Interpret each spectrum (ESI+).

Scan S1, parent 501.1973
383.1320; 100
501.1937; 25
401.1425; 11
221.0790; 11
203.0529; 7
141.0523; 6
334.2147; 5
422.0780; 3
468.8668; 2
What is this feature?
[M+Na]+ of C21H34O12; a weak lead is Kanokoside B, CC(C)CC(=O)OC1OC=C(COC2OC(CO)C(O)C(O)C2O)C2CC(O)C(O)(CO)C12 or something close to it. Class: Prenol lipids. RT 143 s.
Peak formulas, by exact mass: m/z 141.0523 C5H10NaO3+; m/z 203.0529 C6H12NaO6+; m/z 221.0790 C10H14NaO4+; m/z 383.1320 C16H24NaO9+; m/z 401.1425 C16H26NaO10+; m/z 501.1937 precursor

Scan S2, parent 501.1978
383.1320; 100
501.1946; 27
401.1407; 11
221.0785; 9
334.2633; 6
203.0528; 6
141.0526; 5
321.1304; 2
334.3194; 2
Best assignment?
[M+Na]+ of C21H34O12; a weak lead is Kanokoside B, CC(C)CC(=O)OC1OC=C(COC2OC(CO)C(O)C(O)C2O)C2CC(O)C(O)(CO)C12 or something close to it. RT 145 s.
Peak formulas, by exact mass: m/z 141.0526 C5H10NaO3+; m/z 203.0528 C6H12NaO6+; m/z 221.0785 C10H14NaO4+; m/z 383.1320 C16H24NaO9+; m/z 401.1407 C16H26NaO10+; m/z 501.1946 precursor

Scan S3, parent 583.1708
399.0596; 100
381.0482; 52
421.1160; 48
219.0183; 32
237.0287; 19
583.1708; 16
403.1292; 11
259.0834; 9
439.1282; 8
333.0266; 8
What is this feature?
Formula candidates: C32H27N2O9+, score 0.12. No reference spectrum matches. RT 146 s.

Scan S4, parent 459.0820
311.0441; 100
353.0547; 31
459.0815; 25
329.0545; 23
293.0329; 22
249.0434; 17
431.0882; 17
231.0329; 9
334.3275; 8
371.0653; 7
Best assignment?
Likely metal adduct ion. RT 155 s.

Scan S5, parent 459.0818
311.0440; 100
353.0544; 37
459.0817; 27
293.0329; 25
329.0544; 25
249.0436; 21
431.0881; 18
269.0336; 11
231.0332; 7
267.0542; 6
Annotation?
Likely metal adduct ion. RT 156 s.

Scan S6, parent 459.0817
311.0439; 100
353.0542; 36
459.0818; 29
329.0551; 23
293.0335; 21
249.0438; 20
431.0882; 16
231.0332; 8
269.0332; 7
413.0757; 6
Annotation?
Likely metal adduct ion. RT 157 s.

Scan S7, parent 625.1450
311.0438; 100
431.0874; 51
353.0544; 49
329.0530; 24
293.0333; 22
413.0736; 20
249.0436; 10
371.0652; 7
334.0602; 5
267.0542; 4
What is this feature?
Formula candidates: C24H33O17S+, score 0.21. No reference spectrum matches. RT 157 s.

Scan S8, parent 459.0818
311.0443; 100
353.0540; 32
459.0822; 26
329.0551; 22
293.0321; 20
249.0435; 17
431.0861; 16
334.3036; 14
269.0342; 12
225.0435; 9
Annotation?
Likely metal adduct ion. RT 159 s.

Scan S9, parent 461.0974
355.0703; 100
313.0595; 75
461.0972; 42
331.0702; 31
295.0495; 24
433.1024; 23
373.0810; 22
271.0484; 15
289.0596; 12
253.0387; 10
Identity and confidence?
Likely metal adduct ion. RT 168 s.

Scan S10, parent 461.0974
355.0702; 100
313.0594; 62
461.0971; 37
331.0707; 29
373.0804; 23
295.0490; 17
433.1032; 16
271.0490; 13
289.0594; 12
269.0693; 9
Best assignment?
Likely metal adduct ion. RT 169 s.

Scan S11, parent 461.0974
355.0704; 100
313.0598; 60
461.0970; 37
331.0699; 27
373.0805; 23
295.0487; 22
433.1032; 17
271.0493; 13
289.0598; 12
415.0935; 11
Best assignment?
Likely metal adduct ion. RT 169 s.

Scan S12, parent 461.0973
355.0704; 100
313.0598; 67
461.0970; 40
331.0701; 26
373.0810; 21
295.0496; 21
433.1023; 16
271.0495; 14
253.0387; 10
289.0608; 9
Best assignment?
Likely metal adduct ion. RT 170 s.

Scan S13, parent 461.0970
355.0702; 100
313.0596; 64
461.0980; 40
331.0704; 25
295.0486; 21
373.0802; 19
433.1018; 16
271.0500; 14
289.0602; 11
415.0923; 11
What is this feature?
Likely metal adduct ion. RT 172 s.

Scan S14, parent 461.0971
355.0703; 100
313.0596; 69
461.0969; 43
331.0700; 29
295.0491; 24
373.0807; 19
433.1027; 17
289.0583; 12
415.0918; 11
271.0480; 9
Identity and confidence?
Likely metal adduct ion. RT 174 s.

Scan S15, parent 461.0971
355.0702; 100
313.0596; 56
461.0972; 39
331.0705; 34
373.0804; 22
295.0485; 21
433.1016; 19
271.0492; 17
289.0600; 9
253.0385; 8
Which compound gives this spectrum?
Likely metal adduct ion. RT 175 s.

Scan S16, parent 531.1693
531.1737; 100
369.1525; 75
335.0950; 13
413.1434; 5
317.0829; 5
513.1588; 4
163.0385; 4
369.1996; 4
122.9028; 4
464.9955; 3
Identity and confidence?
Formula candidates: C27H33O7P2+, score 0.81. If C27H33O7P2+: main product ions: 513.1588 C27H31O6P2+, 413.1434 C23H27O3P2+, 335.0950 C17H21O3P2+, 317.0829 C20H13O4+, 163.0385 C9H7O3+. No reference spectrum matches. RT 195 s.

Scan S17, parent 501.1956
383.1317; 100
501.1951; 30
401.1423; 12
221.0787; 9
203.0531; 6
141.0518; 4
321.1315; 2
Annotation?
[M+Na]+ of C21H34O12; a weak lead is Kanokoside B, CC(C)CC(=O)OC1OC=C(COC2OC(CO)C(O)C(O)C2O)C2CC(O)C(O)(CO)C12 or something close to it. RT 199 s.
Peak formulas, by exact mass: m/z 141.0518 C5H10NaO3+; m/z 203.0531 C6H12NaO6+; m/z 221.0787 C10H14NaO4+; m/z 383.1317 C16H24NaO9+; m/z 401.1423 C16H26NaO10+; m/z 501.1951 precursor

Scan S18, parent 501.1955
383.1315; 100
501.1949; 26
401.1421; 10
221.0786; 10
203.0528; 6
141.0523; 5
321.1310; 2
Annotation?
[M+Na]+ of C21H34O12; a weak lead is Kanokoside B, CC(C)CC(=O)OC1OC=C(COC2OC(CO)C(O)C(O)C2O)C2CC(O)C(O)(CO)C12 or something close to it. RT 199 s.
Peak formulas, by exact mass: m/z 141.0523 C5H10NaO3+; m/z 203.0528 C6H12NaO6+; m/z 221.0786 C10H14NaO4+; m/z 383.1315 C16H24NaO9+; m/z 401.1421 C16H26NaO10+; m/z 501.1949 precursor

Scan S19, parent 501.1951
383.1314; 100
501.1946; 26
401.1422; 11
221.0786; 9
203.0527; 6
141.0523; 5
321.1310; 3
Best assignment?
[M+Na]+ of C21H34O12; a weak lead is Kanokoside B, CC(C)CC(=O)OC1OC=C(COC2OC(CO)C(O)C(O)C2O)C2CC(O)C(O)(CO)C12 or something close to it. Class: Prenol lipids. RT 200 s.
Peak formulas, by exact mass: m/z 141.0523 C5H10NaO3+; m/z 203.0527 C6H12NaO6+; m/z 221.0786 C10H14NaO4+; m/z 383.1314 C16H24NaO9+; m/z 401.1422 C16H26NaO10+; m/z 501.1946 precursor

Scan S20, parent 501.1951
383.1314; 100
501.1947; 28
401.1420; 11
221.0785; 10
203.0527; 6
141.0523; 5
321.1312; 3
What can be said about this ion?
[M+Na]+ of C21H34O12; a weak lead is Kanokoside B, CC(C)CC(=O)OC1OC=C(COC2OC(CO)C(O)C(O)C2O)C2CC(O)C(O)(CO)C12 or something close to it. RT 202 s.
Peak formulas, by exact mass: m/z 141.0523 C5H10NaO3+; m/z 203.0527 C6H12NaO6+; m/z 221.0785 C10H14NaO4+; m/z 383.1314 C16H24NaO9+; m/z 401.1420 C16H26NaO10+; m/z 501.1947 precursor

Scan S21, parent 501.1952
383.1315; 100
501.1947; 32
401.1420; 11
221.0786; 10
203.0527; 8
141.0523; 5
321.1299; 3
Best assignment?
[M+Na]+ of C21H34O12; a weak lead is Kanokoside B, CC(C)CC(=O)OC1OC=C(COC2OC(CO)C(O)C(O)C2O)C2CC(O)C(O)(CO)C12 or something close to it. RT 203 s.
Peak formulas, by exact mass: m/z 141.0523 C5H10NaO3+; m/z 203.0527 C6H12NaO6+; m/z 221.0786 C10H14NaO4+; m/z 383.1315 C16H24NaO9+; m/z 401.1420 C16H26NaO10+; m/z 501.1947 precursor

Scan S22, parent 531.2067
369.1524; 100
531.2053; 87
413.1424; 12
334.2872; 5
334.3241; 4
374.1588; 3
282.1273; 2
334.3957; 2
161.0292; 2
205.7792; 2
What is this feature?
Likely formula C22H36O13 ([M+Na]+, ion C22H36NaO13+). This scan alone may not settle the call. RT 203 s.
Peak formulas, by exact mass: m/z 369.1524 C16H26NaO8+; m/z 413.1424 C17H26NaO10+; m/z 531.2053 precursor

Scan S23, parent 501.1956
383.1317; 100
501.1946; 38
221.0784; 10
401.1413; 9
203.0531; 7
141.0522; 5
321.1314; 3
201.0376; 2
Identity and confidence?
[M+Na]+ of C21H34O12; a weak lead is Kanokoside B, CC(C)CC(=O)OC1OC=C(COC2OC(CO)C(O)C(O)C2O)C2CC(O)C(O)(CO)C12 or something close to it. RT 204 s.
Peak formulas, by exact mass: m/z 141.0522 C5H10NaO3+; m/z 203.0531 C6H12NaO6+; m/z 221.0784 C10H14NaO4+; m/z 383.1317 C16H24NaO9+; m/z 401.1413 C16H26NaO10+; m/z 501.1946 precursor

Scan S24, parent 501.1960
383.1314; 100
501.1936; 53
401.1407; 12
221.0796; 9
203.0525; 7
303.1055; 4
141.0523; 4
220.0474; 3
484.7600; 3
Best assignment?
[M+Na]+ of C21H34O12; a weak lead is Kanokoside B, CC(C)CC(=O)OC1OC=C(COC2OC(CO)C(O)C(O)C2O)C2CC(O)C(O)(CO)C12 or something close to it. RT 204 s.
Peak formulas, by exact mass: m/z 203.0525 C6H12NaO6+; m/z 221.0796 C10H14NaO4+; m/z 303.1055 C11H20NaO8+; m/z 383.1314 C16H24NaO9+; m/z 401.1407 C16H26NaO10+; m/z 501.1936 precursor

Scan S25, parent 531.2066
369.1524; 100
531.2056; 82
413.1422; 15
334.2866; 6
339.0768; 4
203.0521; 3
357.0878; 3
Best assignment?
Likely formula C22H36O13 ([M+Na]+, ion C22H36NaO13+). This scan alone may not settle the call. RT 206 s.
Peak formulas, by exact mass: m/z 369.1524 C16H26NaO8+; m/z 413.1422 C17H26NaO10+; m/z 531.2056 precursor

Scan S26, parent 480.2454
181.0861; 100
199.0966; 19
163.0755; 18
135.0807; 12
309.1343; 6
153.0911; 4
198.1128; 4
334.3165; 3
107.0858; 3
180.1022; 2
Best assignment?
[M+NH4]+ of C21H34O11; a weak lead is Patrinoside, CC(C)CC(=O)OC1OC=C(COC2OC(CO)C(O)C(O)C2O)C2CC(O)C(CO)C12 or something close to it. RT 210 s.
Chance of each structure for C21H34O11 [M+NH4]+: Patrinoside, CC(C)CC(=O)OC1OC=C(COC2OC(CO)C(O)C(O)C2O)C2CC(O)C(CO)C12 0.29; Valerosidate, CC(C)CC(=O)OC1OC=C(COC2OC(CO)C(O)C(O)C2O)C2CC(O)C(C)(O)C12 0.09; not listed 0.62
Peak formulas, by exact mass: m/z 135.0807 C9H11O+; m/z 163.0755 C10H11O2+; m/z 181.0861 C10H13O3+; m/z 199.0966 C10H15O4+

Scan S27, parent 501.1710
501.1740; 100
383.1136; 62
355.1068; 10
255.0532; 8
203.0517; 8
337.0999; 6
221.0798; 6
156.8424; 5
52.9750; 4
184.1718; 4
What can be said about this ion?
Ion formula probably C21H34KO11+. This ion alone may not settle the call. RT 210 s.

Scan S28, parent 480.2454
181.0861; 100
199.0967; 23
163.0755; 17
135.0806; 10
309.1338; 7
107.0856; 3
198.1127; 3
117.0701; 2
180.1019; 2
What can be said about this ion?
[M+NH4]+ of C21H34O11; a weak lead is Patrinoside, CC(C)CC(=O)OC1OC=C(COC2OC(CO)C(O)C(O)C2O)C2CC(O)C(CO)C12 or something close to it. RT 211 s.
Chance of each structure for C21H34O11 [M+NH4]+: Patrinoside, CC(C)CC(=O)OC1OC=C(COC2OC(CO)C(O)C(O)C2O)C2CC(O)C(CO)C12 0.29; Valerosidate, CC(C)CC(=O)OC1OC=C(COC2OC(CO)C(O)C(O)C2O)C2CC(O)C(C)(O)C12 0.09; not listed 0.62
Peak formulas, by exact mass: m/z 135.0806 C9H11O+; m/z 163.0755 C10H11O2+; m/z 181.0861 C10H13O3+; m/z 199.0967 C10H15O4+

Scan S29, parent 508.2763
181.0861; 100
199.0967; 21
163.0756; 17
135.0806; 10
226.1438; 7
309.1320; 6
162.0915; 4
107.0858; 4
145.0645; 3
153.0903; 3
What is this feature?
Formula: undetermined. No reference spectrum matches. RT 211 s.

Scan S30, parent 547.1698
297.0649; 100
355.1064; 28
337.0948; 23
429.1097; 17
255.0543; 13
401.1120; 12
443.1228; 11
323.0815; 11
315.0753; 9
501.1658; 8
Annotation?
Losses from the precursor: C6H10O4 to 401.1120. Formula candidates: C29H27N2O9+, score 0.25. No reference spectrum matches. RT 213 s.

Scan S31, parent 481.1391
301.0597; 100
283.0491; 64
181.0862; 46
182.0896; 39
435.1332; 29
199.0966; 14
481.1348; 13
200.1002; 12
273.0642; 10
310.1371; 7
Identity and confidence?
Losses from the precursor: CH2O2 to 435.1332. Formula candidates: C20H25N4O8S+, score 0.12. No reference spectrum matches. RT 213 s.

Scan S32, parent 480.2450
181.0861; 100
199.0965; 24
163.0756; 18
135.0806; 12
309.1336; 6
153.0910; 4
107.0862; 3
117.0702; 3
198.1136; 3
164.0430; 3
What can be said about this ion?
[M+NH4]+ of C21H34O11; a weak lead is Patrinoside, CC(C)CC(=O)OC1OC=C(COC2OC(CO)C(O)C(O)C2O)C2CC(O)C(CO)C12 or something close to it. RT 213 s.
Chance of each structure for C21H34O11 [M+NH4]+: Patrinoside, CC(C)CC(=O)OC1OC=C(COC2OC(CO)C(O)C(O)C2O)C2CC(O)C(CO)C12 0.29; Valerosidate, CC(C)CC(=O)OC1OC=C(COC2OC(CO)C(O)C(O)C2O)C2CC(O)C(C)(O)C12 0.09; not listed 0.62
Peak formulas, by exact mass: m/z 135.0806 C9H11O+; m/z 163.0756 C10H11O2+; m/z 181.0861 C10H13O3+; m/z 199.0965 C10H15O4+

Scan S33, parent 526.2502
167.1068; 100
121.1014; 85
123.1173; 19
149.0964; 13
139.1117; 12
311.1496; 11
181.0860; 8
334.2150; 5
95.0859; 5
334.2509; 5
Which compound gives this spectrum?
[M+NH4]+ of C22H36O13; a weak lead is CC(=CCOC1OC(CO)C(O)C(O)C1O)CCC=C(C)C(=O)OC1OC(CO)C(O)C(O)C1O or something close to it. RT 213 s.
Chance of each structure for C22H36O13 [M+NH4]+: CC(=CCOC1OC(CO)C(O)C(O)C1O)CCC=C(C)C(=O)OC1OC(CO)C(O)C(O)C1O 0.20; 6-O-Oleuropeoylsucrose, CC(C)(O)C1CC=C(C(=O)OCC2OC(OC3(CO)OC(CO)C(O)C3O)C(O)C(O)C2O)CC1 0.03; not listed 0.77
Peak formulas, by exact mass: m/z 95.0859 C7H11+; m/z 121.1014 C9H13+; m/z 123.1173 C9H15+; m/z 139.1117 C9H15O+; m/z 149.0964 C10H13O+; m/z 167.1068 C10H15O2+; m/z 181.0860 C10H13O3+

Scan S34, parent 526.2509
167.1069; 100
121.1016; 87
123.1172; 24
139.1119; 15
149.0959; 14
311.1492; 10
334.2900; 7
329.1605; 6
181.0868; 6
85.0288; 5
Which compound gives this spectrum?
[M+NH4]+ of C22H36O13; a weak lead is CC(=CCOC1OC(CO)C(O)C(O)C1O)CCC=C(C)C(=O)OC1OC(CO)C(O)C(O)C1O or something close to it. RT 214 s.
Chance of each structure for C22H36O13 [M+NH4]+: CC(=CCOC1OC(CO)C(O)C(O)C1O)CCC=C(C)C(=O)OC1OC(CO)C(O)C(O)C1O 0.20; 6-O-Oleuropeoylsucrose, CC(C)(O)C1CC=C(C(=O)OCC2OC(OC3(CO)OC(CO)C(O)C3O)C(O)C(O)C2O)CC1 0.03; not listed 0.77
Peak formulas, by exact mass: m/z 85.0288 C4H5O2+; m/z 121.1016 C9H13+; m/z 123.1172 C9H15+; m/z 139.1119 C9H15O+; m/z 149.0959 C10H13O+; m/z 167.1069 C10H15O2+; m/z 181.0868 C10H13O3+; m/z 329.1605 C16H25O7+

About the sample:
Organism or sample type: Penstemon hirsutus
Instrument: Orbitrap Fusion
Sample: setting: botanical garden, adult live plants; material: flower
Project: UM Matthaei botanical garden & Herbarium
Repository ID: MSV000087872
